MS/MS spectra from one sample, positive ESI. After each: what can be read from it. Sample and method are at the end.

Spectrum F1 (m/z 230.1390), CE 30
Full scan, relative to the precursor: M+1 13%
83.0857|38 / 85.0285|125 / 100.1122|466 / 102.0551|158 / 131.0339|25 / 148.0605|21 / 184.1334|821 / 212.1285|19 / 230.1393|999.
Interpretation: Tentatively 2-(cyclohexylamino)pentanedioic acid, O=C(O)CCC(NC1CCCCC1)C(=O)O (C11H19NO4, [M+H]+). (p = 0.61). tR 278 s.
Peak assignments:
- m/z 83.0857 C6H11+
- m/z 85.0285 C4H5O2+
- m/z 100.1122 C6H14N+
- m/z 102.0551 C4H8NO2+
- m/z 184.1334 C10H18NO2+
- m/z 230.1393 C11H20NO4+ precursor
Chance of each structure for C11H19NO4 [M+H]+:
- 2-(cyclohexylamino)pentanedioic acid, O=C(O)CCC(NC1CCCCC1)C(=O)O 0.61
- other 0.39

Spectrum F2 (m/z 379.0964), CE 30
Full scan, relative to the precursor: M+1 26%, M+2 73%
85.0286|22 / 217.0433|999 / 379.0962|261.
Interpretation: Ion formula probably C17H19N2O6S+. (p = 0.67). tR 257 s.
Peak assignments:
- m/z 217.0433 C11H9N2OS+
- m/z 379.0962 C17H19N2O6S+ precursor
Chance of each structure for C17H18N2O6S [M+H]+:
- Hydroxycamalexin-O-hexoside, OCC1OC(Oc2ccc3[nH]cc(-c4nccs4)c3c2)C(O)C(O)C1O 0.20
- Cc1cc(-c2ccco2)c(C#N)c(=S)n1C1OC(CO)C(O)C(O)C1O 0.05
- other 0.75

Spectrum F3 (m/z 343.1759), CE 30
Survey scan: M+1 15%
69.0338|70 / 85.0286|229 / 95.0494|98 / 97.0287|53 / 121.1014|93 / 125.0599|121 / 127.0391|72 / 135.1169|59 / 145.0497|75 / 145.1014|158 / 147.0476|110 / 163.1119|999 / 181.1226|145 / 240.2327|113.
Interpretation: Likely formula C17H26O7 ([M+H]+, ion C17H27O7+). (p = 0.74). tR 272 s.
Peak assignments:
- m/z 69.0338 C4H5O+
- m/z 85.0286 C4H5O2+
- m/z 95.0494 C6H7O+
- m/z 97.0287 C5H5O2+
- m/z 121.1014 C9H13+
- m/z 125.0599 C7H9O2+
- m/z 127.0391 C6H7O3+
- m/z 135.1169 C10H15+
- m/z 145.0497 C6H9O4+
- m/z 145.1014 C11H13+
- m/z 163.1119 C11H15O+
- m/z 181.1226 C11H17O2+
Chance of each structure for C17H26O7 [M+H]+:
- Jasmolone glucoside, CCC=CCC1=C(C)C(OC2OC(CO)C(O)C(O)C2O)CC1=O 0.13
- other 0.87

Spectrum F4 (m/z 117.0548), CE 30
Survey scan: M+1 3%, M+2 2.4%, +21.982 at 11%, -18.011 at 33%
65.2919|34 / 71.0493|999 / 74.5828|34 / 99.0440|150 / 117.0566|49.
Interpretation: Likely formula C5H8O3 ([M+H]+, ion C5H9O3+). (p = 0.88). tR 273 s.
Peak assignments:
- m/z 71.0493 C4H7O+
- m/z 99.0440 C5H7O2+
Chance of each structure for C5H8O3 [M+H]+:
- Levulinic acid, CC(=O)CCC(=O)O 0.30
- 2-Oxopentanoic acid, CCCC(=O)C(=O)O 0.07
- alpha-Ketoisovaleric acid, CC(C)C(=O)C(=O)O 0.05
- 5-oxopentanoate, O=CCCCC(=O)O 0.03
- 4-methyloxetane-2-carboxylic acid, CC1CC(C(=O)O)O1 0.03
- other 0.52

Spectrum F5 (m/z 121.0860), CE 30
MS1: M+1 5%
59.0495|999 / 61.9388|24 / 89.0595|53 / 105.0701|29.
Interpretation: Tentatively 2-(2-Methoxyethoxy)ethanol, COCCOCCO (C5H12O3, [M+H]+). (p = 0.64). tR 289 s.
Peak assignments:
- m/z 59.0495 C3H7O+
- m/z 89.0595 C4H9O2+
Chance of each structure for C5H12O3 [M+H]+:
- 2-(2-Methoxyethoxy)ethanol, COCCOCCO 0.64
- other 0.36

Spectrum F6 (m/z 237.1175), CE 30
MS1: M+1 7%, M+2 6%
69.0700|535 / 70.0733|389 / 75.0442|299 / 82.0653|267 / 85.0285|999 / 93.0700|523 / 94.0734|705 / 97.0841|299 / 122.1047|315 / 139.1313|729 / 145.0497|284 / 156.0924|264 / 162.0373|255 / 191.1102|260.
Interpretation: Small ions: 82.0653 C5H8N+, 75.0442 C3H7O2+, 69.0700 C5H9+. tR 282 s.

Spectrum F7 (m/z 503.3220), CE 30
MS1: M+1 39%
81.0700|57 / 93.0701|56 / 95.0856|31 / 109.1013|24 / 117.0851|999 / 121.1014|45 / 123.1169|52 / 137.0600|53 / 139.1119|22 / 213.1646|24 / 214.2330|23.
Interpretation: Composition C26H47O9+; not identified further. This scan alone may not settle the call. Much of the strong signal is not assigned to this ion. tR 282 s.

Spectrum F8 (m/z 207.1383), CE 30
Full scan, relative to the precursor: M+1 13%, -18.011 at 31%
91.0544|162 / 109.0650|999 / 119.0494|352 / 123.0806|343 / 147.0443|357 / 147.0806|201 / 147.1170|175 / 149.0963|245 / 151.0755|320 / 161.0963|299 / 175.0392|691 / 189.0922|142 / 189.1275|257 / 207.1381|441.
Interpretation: Likely formula C13H18O2 ([M+H]+, ion C13H19O2+). (p = 0.75). tR 256 s.
Peak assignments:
- m/z 91.0544 C7H7+
- m/z 109.0650 C7H9O+
- m/z 119.0494 C8H7O+
- m/z 123.0806 C8H11O+
- m/z 147.0806 C10H11O+
- m/z 147.1170 C11H15+
- m/z 149.0963 C10H13O+
- m/z 151.0755 C9H11O2+
- m/z 161.0963 C11H13O+
- m/z 189.1275 C13H17O+
- m/z 207.1381 C13H19O2+ precursor
Chance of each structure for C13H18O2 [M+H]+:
- CC1=CCC2(O1)C(C)=CC(=O)CC2(C)C 0.08
- 3,5,5-trimethyl-4-[(E)-3-oxobut-1-enyl]cyclohex-2-en-1-one, CC(=O)C=CC1C(C)=CC(=O)CC1(C)C 0.08
- CC1=CC2=CCC(C)(C)C2(O)CC(=O)C1 0.04
- other 0.80

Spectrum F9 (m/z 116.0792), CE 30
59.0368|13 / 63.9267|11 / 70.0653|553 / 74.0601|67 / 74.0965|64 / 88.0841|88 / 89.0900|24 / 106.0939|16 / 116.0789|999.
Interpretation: Neutral losses: CO to 88.0841. tR 284 s.

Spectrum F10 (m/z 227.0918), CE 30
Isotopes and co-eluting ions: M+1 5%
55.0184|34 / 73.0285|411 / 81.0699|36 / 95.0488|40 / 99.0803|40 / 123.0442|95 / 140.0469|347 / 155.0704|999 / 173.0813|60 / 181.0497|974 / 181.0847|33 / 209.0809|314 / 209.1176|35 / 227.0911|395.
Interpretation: [M+H]+ of C11H14O5, probably COc1cc(C(=O)CCO)cc(OC)c1O. (p = 0.73). tR 267 s.
Peak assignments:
- m/z 73.0285 C3H5O2+
- m/z 123.0442 C7H7O2+
- m/z 140.0469 C7H8O3+•
- m/z 155.0704 C8H11O3+ (*c1cc(OC)c(O)c(OC)c1)
- m/z 173.0813 C8H13O4+
- m/z 181.0497 C9H9O4+
- m/z 209.0809 C11H13O4+
- m/z 227.0911 C11H15O5+ precursor
Chance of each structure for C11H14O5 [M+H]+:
- COc1cc(C(=O)CCO)cc(OC)c1O 0.73
- other 0.27

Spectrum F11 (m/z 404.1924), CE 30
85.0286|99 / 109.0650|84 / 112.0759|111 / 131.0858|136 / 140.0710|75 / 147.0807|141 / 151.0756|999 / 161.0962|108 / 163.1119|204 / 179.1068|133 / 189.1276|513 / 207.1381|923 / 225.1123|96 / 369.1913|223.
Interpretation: Likely formula C18H26O9 ([M+NH4]+, ion C18H30NO9+). (p = 0.87) The spectrum may be mixed. tR 262 s.
Peak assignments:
- m/z 85.0286 C4H5O2+
- m/z 109.0650 C7H9O+
- m/z 131.0858 C10H11+
- m/z 147.0807 C10H11O+
- m/z 151.0756 C9H11O2+
- m/z 161.0962 C11H13O+
- m/z 163.1119 C11H15O+
- m/z 179.1068 C11H15O2+
- m/z 189.1276 C13H17O+
- m/z 207.1381 C13H19O2+
- m/z 225.1123 C12H17O4+

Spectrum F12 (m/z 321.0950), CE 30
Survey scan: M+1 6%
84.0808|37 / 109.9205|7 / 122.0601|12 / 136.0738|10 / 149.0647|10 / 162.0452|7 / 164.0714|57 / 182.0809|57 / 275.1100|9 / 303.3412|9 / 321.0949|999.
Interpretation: Small ions: 122.0601 C7H8NO+, 84.0808 C5H10N+. Commonly read as 84.0808 (lysine or pipecolate immonium), though other structures fit. tR 287 s.

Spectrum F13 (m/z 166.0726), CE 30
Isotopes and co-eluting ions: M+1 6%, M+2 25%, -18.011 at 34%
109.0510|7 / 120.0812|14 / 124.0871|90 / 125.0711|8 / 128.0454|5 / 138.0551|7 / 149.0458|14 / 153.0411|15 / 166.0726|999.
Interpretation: Ion formula probably C6H8N5O+. tR 273 s.

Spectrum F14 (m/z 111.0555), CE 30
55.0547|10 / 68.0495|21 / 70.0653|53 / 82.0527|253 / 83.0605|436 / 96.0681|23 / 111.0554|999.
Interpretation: [M+H]+ of C5H6N2O, probably Imidazole-4-acetaldehyde, O=CCc1c[nH]cn1. Class: Azoles. (p = 0.73). tR 266 s.
Peak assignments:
- m/z 68.0495 C4H6N+
- m/z 83.0605 C4H7N2+
- m/z 111.0554 C5H7N2O+ precursor
Chance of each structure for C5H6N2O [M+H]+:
- Imidazole-4-acetaldehyde, O=CCc1c[nH]cn1 0.73
- other 0.27

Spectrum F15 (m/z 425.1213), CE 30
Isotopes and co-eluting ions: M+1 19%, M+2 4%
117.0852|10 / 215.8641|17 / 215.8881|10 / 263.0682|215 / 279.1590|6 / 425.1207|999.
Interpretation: Composition C21H22NaO8+; not identified further. This scan alone may not settle the call. (p = 0.90). tR 289 s.
Peak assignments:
- m/z 263.0682 C15H12NaO3+
- m/z 425.1207 C21H22NaO8+ precursor

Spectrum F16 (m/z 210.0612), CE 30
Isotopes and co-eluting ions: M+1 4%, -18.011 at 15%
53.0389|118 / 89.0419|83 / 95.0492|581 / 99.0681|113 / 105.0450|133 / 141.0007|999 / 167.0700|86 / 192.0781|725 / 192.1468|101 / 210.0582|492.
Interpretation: Unknown. tR 257 s.

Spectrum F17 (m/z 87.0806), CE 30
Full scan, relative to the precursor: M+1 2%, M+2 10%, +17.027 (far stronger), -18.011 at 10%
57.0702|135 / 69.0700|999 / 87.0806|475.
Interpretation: Likely formula C5H10O ([M+H]+, ion C5H11O+). (p = 0.87). tR 277 s.
Peak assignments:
- m/z 57.0702 C4H9+
- m/z 69.0700 C5H9+
- m/z 87.0806 C5H11O+ precursor
Chance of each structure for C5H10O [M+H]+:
- Isoprenol, C=C(C)CCO 0.10
- Pentanal, CCCCC=O 0.07
- 2-methylbutanal, CCC(C)C=O 0.05
- other 0.78

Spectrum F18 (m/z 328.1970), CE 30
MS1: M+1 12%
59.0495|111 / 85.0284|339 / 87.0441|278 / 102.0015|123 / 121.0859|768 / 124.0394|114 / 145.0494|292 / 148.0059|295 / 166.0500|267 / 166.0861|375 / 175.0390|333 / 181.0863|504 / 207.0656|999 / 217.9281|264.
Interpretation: Small ions: 124.0394 C6H6NO2+, 121.0859 C5H13O3+, 87.0441 C4H7O2+, 85.0284 C4H5O2+, 59.0495 C3H7O+. tR 288 s.

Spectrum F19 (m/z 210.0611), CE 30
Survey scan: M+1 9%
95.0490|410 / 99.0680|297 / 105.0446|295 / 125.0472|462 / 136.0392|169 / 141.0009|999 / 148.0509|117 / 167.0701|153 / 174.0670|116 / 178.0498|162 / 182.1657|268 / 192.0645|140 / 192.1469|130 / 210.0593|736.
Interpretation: Unassigned. tR 278 s.

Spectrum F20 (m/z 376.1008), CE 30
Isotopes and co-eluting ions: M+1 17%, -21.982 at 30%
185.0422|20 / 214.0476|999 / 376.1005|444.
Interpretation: Likely formula C16H19NO8 ([M+Na]+, ion C16H19NNaO8+). (p = 0.78). tR 288 s.
Peak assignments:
- m/z 214.0476 C10H9NNaO3+
- m/z 376.1005 C16H19NNaO8+ precursor
Chance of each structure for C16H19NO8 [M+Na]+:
- 2-oxindole-3-acetyl-glucose, O=C(CC1C(=O)Nc2ccccc21)OC1OC(CO)C(O)C(O)C1O 0.25
- other 0.75

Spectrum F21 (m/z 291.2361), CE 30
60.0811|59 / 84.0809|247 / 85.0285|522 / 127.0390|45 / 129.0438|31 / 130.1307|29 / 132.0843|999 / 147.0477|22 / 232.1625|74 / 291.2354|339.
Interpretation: Small ions: 85.0285 C4H5O2+, 84.0809 C5H10N+, 60.0811 C3H10N+. Commonly read as 85.0285 (the acylcarnitine marker), 84.0809 (lysine or pipecolate immonium), though other structures fit. The spectrum may be mixed. tR 260 s.

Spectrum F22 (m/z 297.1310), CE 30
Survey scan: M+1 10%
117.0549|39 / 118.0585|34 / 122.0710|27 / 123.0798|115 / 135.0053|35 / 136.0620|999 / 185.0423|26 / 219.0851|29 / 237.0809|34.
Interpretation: Small ions: 136.0620 C5H6N5+. Commonly read as 136.0620 (protonated adenine), though other structures fit. Candidate ion formulas, none certain: C11H17N6O4+, score 0.76. Top candidate: [M+H]+ of C11H16N6O4. tR 269 s.

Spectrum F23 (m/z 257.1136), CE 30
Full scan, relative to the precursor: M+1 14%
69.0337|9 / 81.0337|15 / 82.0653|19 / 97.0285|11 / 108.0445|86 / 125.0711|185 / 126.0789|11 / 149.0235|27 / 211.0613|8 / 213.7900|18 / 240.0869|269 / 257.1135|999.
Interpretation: Tentatively 1-(beta-Ribofuranosyl)-1,4-dihydronicotinamide, NC(=O)C1=CN(C2OC(CO)C(O)C2O)C=CC1 (C11H16N2O5, [M+H]+). (p = 0.59). tR 269 s.
Peak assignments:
- m/z 81.0337 C5H5O+
- m/z 82.0653 C5H8N+
- m/z 97.0285 C5H5O2+
- m/z 108.0445 C6H6NO+
- m/z 125.0711 C6H9N2O+
- m/z 149.0235 C8H5O3+
- m/z 240.0869 C11H14NO5+
- m/z 257.1135 C11H17N2O5+ precursor
Chance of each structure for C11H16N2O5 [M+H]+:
- 1-(beta-Ribofuranosyl)-1,4-dihydronicotinamide, NC(=O)C1=CN(C2OC(CO)C(O)C2O)C=CC1 0.59
- NC(=O)C1=CN(C2(O)COC(CO)C2O)C=CC1 0.03
- other 0.38

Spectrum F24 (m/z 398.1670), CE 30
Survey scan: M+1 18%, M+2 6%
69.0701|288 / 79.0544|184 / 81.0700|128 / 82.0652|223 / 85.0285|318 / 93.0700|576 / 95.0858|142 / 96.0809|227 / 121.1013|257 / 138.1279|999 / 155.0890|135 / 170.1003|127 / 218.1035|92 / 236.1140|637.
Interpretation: Tentatively 8-methylthiooctylglucosinolate, CSCCCCCCCCC(=NO)SC1OC(CO)C(O)C(O)C1O or a related isomer (C16H31NO6S2, [M+H]+). Class: Organooxygen compounds. (p = 0.63). tR 282 s.
Peak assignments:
- m/z 69.0701 C5H9+
- m/z 79.0544 C6H7+
- m/z 81.0700 C6H9+
- m/z 82.0652 C5H8N+
- m/z 85.0285 C4H5O2+
- m/z 93.0700 C7H9+
- m/z 95.0858 C7H11+
- m/z 96.0809 C6H10N+
- m/z 121.1013 C9H13+
- m/z 138.1279 C9H16N+
- m/z 155.0890 C9H15S+
- m/z 170.1003 C9H16NS+
- m/z 218.1035 C10H20NS2+
- m/z 236.1140 C10H22NOS2+
Chance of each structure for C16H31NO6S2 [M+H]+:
- 8-methylthiooctylglucosinolate, CSCCCCCCCCC(=NO)SC1OC(CO)C(O)C(O)C1O 0.32
- other 0.68

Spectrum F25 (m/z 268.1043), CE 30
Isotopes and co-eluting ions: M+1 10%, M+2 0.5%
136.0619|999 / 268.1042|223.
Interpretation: Tentatively Adenosine, Nc1ncnc2c1ncn2C1OC(CO)C(O)C1O (C10H13N5O4, [M+H]+). This scan alone may not settle the call. (p = 0.68). tR 286 s.
Peak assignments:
- m/z 136.0619 C5H6N5+
- m/z 268.1042 C10H14N5O4+ precursor
Chance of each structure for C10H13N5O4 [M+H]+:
- Adenosine, Nc1ncnc2c1ncn2C1OC(CO)C(O)C1O 0.68
- other 0.32

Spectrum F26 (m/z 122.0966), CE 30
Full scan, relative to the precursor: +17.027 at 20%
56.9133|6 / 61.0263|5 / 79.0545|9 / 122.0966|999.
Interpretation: Composition C8H12N+; not identified further. tR 268 s.

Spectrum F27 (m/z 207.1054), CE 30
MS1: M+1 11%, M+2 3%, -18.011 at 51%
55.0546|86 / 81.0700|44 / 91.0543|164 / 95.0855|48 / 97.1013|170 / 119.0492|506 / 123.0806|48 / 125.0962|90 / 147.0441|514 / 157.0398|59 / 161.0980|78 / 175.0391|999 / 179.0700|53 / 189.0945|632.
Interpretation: Likely formula C9H18O3S ([M+H]+, ion C9H19O3S+). Much of the strong signal is not assigned to this ion. tR 294 s.

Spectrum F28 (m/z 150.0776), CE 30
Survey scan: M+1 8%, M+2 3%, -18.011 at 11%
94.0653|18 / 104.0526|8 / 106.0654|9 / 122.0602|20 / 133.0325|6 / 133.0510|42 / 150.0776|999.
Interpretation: Likely formula C6H7N5 ([M+H]+, ion C6H8N5+). tR 277 s.

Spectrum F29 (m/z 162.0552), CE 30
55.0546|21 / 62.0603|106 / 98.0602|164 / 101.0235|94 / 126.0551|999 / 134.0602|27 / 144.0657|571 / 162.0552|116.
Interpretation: Composition C9H8NO2+; not identified further. The spectrum may be mixed. tR 269 s.

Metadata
Organism: Arabidopsis thaliana
Instrument: Thermo Q Exactive HF hybrid Orbitrap
This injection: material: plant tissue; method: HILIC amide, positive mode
Dataset: Arabidopsis Nit1 knockout metabolomics
